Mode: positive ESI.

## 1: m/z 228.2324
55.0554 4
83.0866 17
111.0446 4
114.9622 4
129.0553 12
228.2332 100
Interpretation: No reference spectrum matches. No confident formula. Low-mass fragments fit 83.0866 C6H11+. RT = 2193 s

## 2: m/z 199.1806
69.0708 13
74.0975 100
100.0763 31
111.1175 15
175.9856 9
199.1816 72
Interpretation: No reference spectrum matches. No confident formula. Low-mass fragments fit 111.1175 C8H15+, 100.0763 C5H10NO+, 69.0708 C5H9+. RT = 2198 s

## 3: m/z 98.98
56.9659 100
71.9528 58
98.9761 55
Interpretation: Likely inorganic or metal-containing ion. (p = 0.80). RT = 2195 s

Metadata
Species: Rhodospirillales_bacterium
Instrument: Q Exactive
Preparation in this study: Spent medium analysed by LC-MS/MS on a Q Exactive in positive mode.
Treatment: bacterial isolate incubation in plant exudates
Material: spent medium
Strain: URHD0017
Method: Q Exactive, positive mode, LC-MS/MS
Data set: Avena isolates exudates uptake
